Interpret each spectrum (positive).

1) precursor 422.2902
strong (>30%): 127.112 [C8H15O+] 149.023 [C8H5O3+]
medium (5-30%): 57.070 [C4H9+] 71.086 [C5H11+] 89.060 109.101 [C8H13+] 128.115 133.086 195.123 [C8H19O5+] 239.149
weak (<5%): 64.042 69.070 74.097 83.086 110.105 113.096 124.164 152.931 182.868 205.254 414.352
ID: C24H40NO5+; most likely C24H36O5 as [M+NH4]+. No structure assigned. (p = 0.70). tR 6.3 min.
Structure candidates for C24H36O5 [M+NH4]+, most likely first: CCCCC(CC)COC(=O)c1ccccc1C(=O)OCC(CC)CCC(C)=O (in silico) (0.11) | something else (0.89)

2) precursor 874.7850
strong (>30%): 57.070 [C4H9+] 67.055 [C5H7+] 69.070 [C5H9+] 71.086 [C5H11+] 81.070 [C6H9+] 83.086 [C6H11+] 93.070 [C7H9+] 95.086 [C7H11+] 97.101 [C7H13+] 109.101 [C8H13+]
medium (5-30%): 55.055 [C4H7+] 79.054 [C6H7+] 85.101 [C6H13+] 91.054 [C7H7+] 107.086 [C8H11+] 121.101 [C9H13+] 123.117 [C9H15+] 135.117 [C10H15+] 149.133 [C11H17+] 263.237 [C18H31O+] 265.253 [C18H33O+] 298.799 339.289 [C21H39O3+] 575.503 [C37H67O4+] 576.502 577.518 [C37H69O4+] 601.520 [C39H69O4+] 627.513
ID: Best ion formula, uncertain: C55H104NO6+. tR 6.4 min.

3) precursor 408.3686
strong (>30%): 89.060 133.086 195.123 [C8H19O5+]
medium (5-30%): 107.070 [C4H11O3+] 151.097 [C6H15O4+] 177.112 196.126
weak (<5%): 57.070 71.086 73.029 85.101 90.063 134.089
ID: Tentatively 2-[2-[2-(2-tetradecoxyethoxy)ethoxy]ethoxy]ethanol, CCCCCCCCCCCCCCOCCOCCOCCOCCO or a related isomer (C22H46O5, [M+NH4]+). Likely class: Organooxygen compounds. (p = 0.65). tR 6.4 min.
Structure candidates for C22H46O5 [M+NH4]+, most likely first: 2-[2-[2-(2-tetradecoxyethoxy)ethoxy]ethoxy]ethanol, CCCCCCCCCCCCCCOCCOCCOCCOCCO (0.65) | something else (0.35)

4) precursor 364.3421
strong (>30%): 89.060 151.097 [C6H15O4+]
medium (5-30%): 133.086 152.100
weak (<5%): 71.086 90.063 107.070
ID: Tentatively 2-[2-(2-tetradecoxyethoxy)ethoxy]ethanol, CCCCCCCCCCCCCCOCCOCCOCCO or a related isomer (C20H42O4, [M+NH4]+). Likely class: Organooxygen compounds. (p = 0.52). tR 6.4 min.
Structure candidates for C20H42O4 [M+NH4]+, most likely first: 2-[2-(2-tetradecoxyethoxy)ethoxy]ethanol, CCCCCCCCCCCCCCOCCOCCOCCO (0.52) | 2-[2-(2-tetradecan-2-yloxyethoxy)ethoxy]ethanol, CCCCCCCCCCCCC(C)OCCOCCOCCO (0.05) | something else (0.43)

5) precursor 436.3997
strong (>30%): 89.060 133.086 195.123 [C8H19O5+] 239.149
medium (5-30%): 177.112 196.126
weak (<5%): 71.086 [C5H11+] 74.097 97.938 151.097 164.910 193.902 229.884 271.805 299.144 365.993 382.698 427.473 436.399 [C24H54NO5+ precursor]
ID: Tentatively 2-[2-[2-(2-hexadecoxyethoxy)ethoxy]ethoxy]ethanol, CCCCCCCCCCCCCCCCOCCOCCOCCOCCO or a related isomer (C24H50O5, [M+NH4]+). Likely class: Organooxygen compounds. (p = 0.69). tR 6.4 min.
Structure candidates for C24H50O5 [M+NH4]+, most likely first: 2-[2-[2-(2-hexadecoxyethoxy)ethoxy]ethoxy]ethanol, CCCCCCCCCCCCCCCCOCCOCCOCCOCCO (0.69) | something else (0.31)

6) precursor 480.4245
strong (>30%): 89.060 133.086 239.149 [C10H23O6+] 283.175
medium (5-30%): 57.054 74.097 80.057 97.108 165.809 177.112 217.210 249.846 328.106 360.718 360.849
ID: Tentatively 2-[2-[2-[2-(2-hexadecoxyethoxy)ethoxy]ethoxy]ethoxy]ethanol, CCCCCCCCCCCCCCCCOCCOCCOCCOCCOCCO or a related isomer (C26H54O6, [M+NH4]+). Likely class: Organooxygen compounds. (p = 0.67). tR 6.4 min.
Structure candidates for C26H54O6 [M+NH4]+, most likely first: 2-[2-[2-[2-(2-hexadecoxyethoxy)ethoxy]ethoxy]ethoxy]ethanol, CCCCCCCCCCCCCCCCOCCOCCOCCOCCOCCO (0.67) | something else (0.33)

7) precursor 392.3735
strong (>30%): 89.060 133.086 149.023 151.097 [C6H15O4+] 195.123
medium (5-30%): 57.070 [C4H9+] 71.086 [C5H11+] 74.097 107.070 [C4H11O3+] 150.027
weak (<5%): 73.052 84.991 90.063 94.863 109.076 151.028 152.099 177.112 239.013 351.238 377.325
ID: Tentatively 2-[2-(2-hexadecoxyethoxy)ethoxy]ethanol, CCCCCCCCCCCCCCCCOCCOCCOCCO or a related isomer (C22H46O4, [M+NH4]+). (p = 0.54). tR 6.4 min.
Structure candidates for C22H46O4 [M+NH4]+, most likely first: 2-[2-(2-hexadecoxyethoxy)ethoxy]ethanol, CCCCCCCCCCCCCCCCOCCOCCOCCO (0.54) | something else (0.46)

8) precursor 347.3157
strong (>30%): 89.060 151.097 [C6H15O4+]
medium (5-30%): 53.079 57.070 [C4H9+] 68.881 87.044 [C4H7O2+] 87.901 90.063 107.070 [C4H11O3+] 115.014 133.086 250.296 313.783 331.269
weak (<5%): 66.966 69.066 71.086 [C5H11+]
ID: [M+H]+ of C20H42O4; probably 2-[2-(2-tetradecoxyethoxy)ethoxy]ethanol, CCCCCCCCCCCCCCOCCOCCOCCO or a near isomer. Likely class: Organooxygen compounds. (p = 0.72). tR 6.4 min.
Structure candidates for C20H42O4 [M+H]+, most likely first: 2-[2-(2-tetradecoxyethoxy)ethoxy]ethanol, CCCCCCCCCCCCCCOCCOCCOCCO (0.72) | something else (0.28)

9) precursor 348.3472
strong (>30%): 89.060 151.097
medium (5-30%): 51.894 51.976 57.070 [C4H9+] 65.008 71.086 [C5H11+] 94.945 107.070 [C4H11O3+] 115.076 [C6H11O2+] 132.100 133.086 151.091 191.116 221.274 255.219 262.292
ID: C20H46NO3+; most likely C20H42O3 as [M+NH4]+. No structure assigned. (p = 0.79). tR 6.4 min.
Structure candidates for C20H42O3 [M+NH4]+, most likely first: 2-(2-hexadecoxyethoxy)ethanol, CCCCCCCCCCCCCCCCOCCOCCO (0.30) | 1-[2-(2-octoxyethoxy)ethoxy]octane, CCCCCCCCOCCOCCOCCCCCCCC (0.05) | something else (0.65)

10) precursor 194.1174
strong (>30%): 135.044 [C8H7O2+ (loss of C3H9N)] 194.118 [C11H16NO2+ precursor]
medium (5-30%): 58.066 [C3H8N+] 59.050 [C3H7O+] 73.029 [C3H5O2+] 89.060 131.951 133.086 135.117 [C10H15+ (loss of CHNO2)] 136.048 136.120 166.087 [C9H12NO2+ (loss of C2H4)] 172.978
weak (<5%): 57.962 75.874 82.980 92.954 93.070 [C7H9+] 149.961
ID: Best ion formula, uncertain: C11H16NO2+. (p = 0.80). tR 6.5 min.
Structure candidates, most likely first: (3-carboxyphenyl)methyl-trimethylazanium, C[N+](C)(C)Cc1cccc(C(=O)O)c1 as [M]+ (0.30) | (4-carboxyphenyl)methyl-trimethylazanium, C[N+](C)(C)Cc1ccc(C(=O)O)cc1 as [M]+ (0.17) | 1,3-Benzodioxolylbutanamine, CCC(N)Cc1ccc2c(c1)OCO2 as [M+H]+ (0.07) | something else (0.46)

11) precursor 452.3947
strong (>30%): 89.060 133.086 239.149 [C10H23O6+]
medium (5-30%): 71.086 [C5H11+] 85.101 [C6H13+] 149.023 151.096 [C6H15O4+] 177.112 195.122 [C8H19O5+] 240.153
weak (<5%): 57.070 63.053 69.070 88.026 93.900 99.929 101.864 111.094 134.089 148.985 155.037 157.145 167.034 226.930 278.156
ID: [M+NH4]+ of C24H50O6; probably CCCCCCCCCCCCCCOCCOCCOCCOCCOCCO or a near isomer. Likely class: Organooxygen compounds. (p = 0.73). tR 6.5 min.
Structure candidates for C24H50O6 [M+NH4]+, most likely first: CCCCCCCCCCCCCCOCCOCCOCCOCCOCCO (0.73) | something else (0.27)

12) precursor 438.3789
strong (>30%): 89.060 133.086 239.149 [C10H23O6+]
medium (5-30%): 66.936 100.086 151.097 [C6H15O4+] 159.018 177.112 200.883 240.152 293.763 412.205
ID: C23H52NO6+; most likely C23H48O6 as [M+NH4]+. No structure assigned. Likely class: Organooxygen compounds. (p = 0.89). tR 6.6 min.
Structure candidates for C23H48O6 [M+NH4]+, most likely first: 2-[2-[2-[2-(2-tridecoxyethoxy)ethoxy]ethoxy]ethoxy]ethanol, CCCCCCCCCCCCCOCCOCCOCCOCCOCCO (0.13) | CCCCCCCCCCCC(C)OCCOCCOCCOCCOCCO (in silico) (0.08) | CCCCCCCC(CCCCC)OCCOCCOCCOCCOCCO (0.03) | something else (0.76)

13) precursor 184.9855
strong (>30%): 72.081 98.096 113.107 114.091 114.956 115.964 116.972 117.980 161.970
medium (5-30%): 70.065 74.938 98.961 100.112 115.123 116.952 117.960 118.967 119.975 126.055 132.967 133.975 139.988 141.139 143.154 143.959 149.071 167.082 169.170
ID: Likely inorganic or metal-containing ion. This scan alone may not settle the call. (p = 0.78). tR 6.6 min.

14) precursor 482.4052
strong (>30%): 89.060 133.086 283.175 [C12H27O7+]
medium (5-30%): 91.893 132.977 134.089 134.094 177.112 255.231 [C16H31O2+] 284.178 314.071 366.377 418.945
ID: C25H56NO7+; most likely C25H52O7 as [M+NH4]+. No structure assigned. Likely class: Organooxygen compounds. (p = 0.86). tR 6.6 min.
Structure candidates for C25H52O7 [M+NH4]+, most likely first: CCCCCCCCCCCCCOCCOCCOCCOCCOCCOCCO (0.27) | CCCCCCCCCCCC(C)OCCOCCOCCOCCOCCOCCO (in silico) (0.08) | something else (0.65)

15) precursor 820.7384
strong (>30%): 57.070 [C4H9+] 67.055 [C5H7+] 69.070 [C5H9+] 71.086 [C5H11+] 81.070 [C6H9+] 83.086 [C6H11+] 95.086 [C7H11+] 109.101 [C8H13+] 521.456 [C33H61O4+]
medium (5-30%): 55.055 [C4H7+] 79.054 [C6H7+] 85.101 [C6H13+] 93.070 [C7H9+] 96.089 97.101 [C7H13+] 107.085 [C8H11+] 111.117 [C8H15+] 121.101 [C9H13+] 123.117 [C9H15+] 135.117 [C10H15+] 183.174 [C12H23O+] 184.073 [C9H12O4+•] 265.253 [C18H33O+] 519.441 [C33H59O4+] 522.460 523.473 [C33H63O4+] 547.472 [C35H63O4+] 575.503 [C37H67O4+]
ID: C51H98NO6+; most likely C51H94O6 as [M+NH4]+. No structure assigned. (p = 0.78). tR 6.7 min.

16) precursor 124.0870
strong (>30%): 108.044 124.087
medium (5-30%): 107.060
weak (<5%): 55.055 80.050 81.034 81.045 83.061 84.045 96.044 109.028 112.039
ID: C6H10N3+; most likely C6H9N3 as [M+H]+. No structure assigned. tR 6.7 min.

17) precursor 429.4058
strong (>30%): 338.342 [C22H44NO+ (loss of C3H9NO2)] 339.345
medium (5-30%): 57.070 [C4H9+] 69.070 [C5H9+] 71.086 [C5H11+] 81.070 [C6H9+] 83.086 [C6H11+] 90.977 95.086 [C7H11+] 97.101 [C7H13+] 107.086 [C8H11+] 109.101 [C8H13+] 114.091 [C6H12NO+] 121.101 [C9H13+] 135.117 [C10H15+] 163.148 [C12H19+] 303.305 [C22H39+] 321.315 [C22H41O+] 322.318
weak (<5%): 67.055 [C5H7+] 79.055 [C6H7+] 92.100 111.081 111.117 [C8H15+] 153.128 304.307 374.033 423.089
ID: Composition C25H53N2O3+; not identified further. This scan alone may not settle the call. (p = 0.94). tR 6.8 min.

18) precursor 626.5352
strong (>30%): 71.086 [C5H11+] 95.086 [C7H11+] 313.274 [C19H37O3+]
medium (5-30%): 55.055 [C4H7+] 57.070 [C4H9+] 67.055 [C5H7+] 69.070 [C5H9+] 81.070 [C6H9+] 83.086 [C6H11+] 85.101 [C6H13+] 91.054 [C7H7+] 97.101 [C7H13+] 99.080 [C6H11O+] 109.101 [C8H13+] 121.101 [C9H13+] 135.117 [C10H15+] 147.117 [C11H15+] 219.210 [C16H27+] 279.232 [C18H31O2+] 311.258 [C19H35O3+] 314.277 327.253 [C19H35O4+] 339.290 [C21H39O3+] 353.268 [C21H37O4+] 559.432
weak (<5%): 107.085 [C8H11+] 137.133 [C10H17+] 237.220
ID: C37H72NO6+; most likely C37H68O6 as [M+NH4]+. No structure assigned. Likely class: Glycerolipids. (p = 0.99). tR 6.8 min.

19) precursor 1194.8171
strong (>30%): 163.112 [C11H15O+] 219.175 [C15H23O+ (piece *Cc1cc(C(C)(C)C)c(O)c(C(C)(C)C)c1)] 259.169 [C17H23O2+]
medium (5-30%): 107.049 [C7H7O+ hydroxybenzyl] 149.060 [C9H9O2+] 205.122 [C13H17O2+] 220.178 260.173
weak (<5%): 57.070 83.049 [C5H7O+] 159.080 162.171 164.115 203.107 [C13H15O2+] 203.142 204.111 261.175 267.123 271.251 303.733 415.175 563.227 619.290 634.803 670.424 869.273 935.423 1126.059
ID: Likely Antioxidant 1010, CC(C)(C)c1cc(CCC(=O)OCC(COC(=O)CCc2cc(C(C)(C)C)c(O)c(C(C)(C)C)c2)(COC(=O)CCc2cc(C(C)(C)C)c(O)c(C(C)(C)C)c2)COC(=O)CCc2cc(C(C)(C)C)c(O)c(C(C)(C)C)c2)cc(C(C)(C)C)c1O (C73H108O12, [M+NH4]+). (p = 0.73). tR 6.9 min.
Structure candidates for C73H108O12 [M+NH4]+, most likely first: Antioxidant 1010, CC(C)(C)c1cc(CCC(=O)OCC(COC(=O)CCc2cc(C(C)(C)C)c(O)c(C(C)(C)C)c2)(COC(=O)CCc2cc(C(C)(C)C)c(O)c(C(C)(C)C)c2)COC(=O)CCc2cc(C(C)(C)C)c(O)c(C(C)(C)C)c2)cc(C(C)(C)C)c1O (0.73) | something else (0.27)

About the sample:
MS platform: Q Exactive
This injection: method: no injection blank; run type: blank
Tags: Human milk, Breastmilk
Accession: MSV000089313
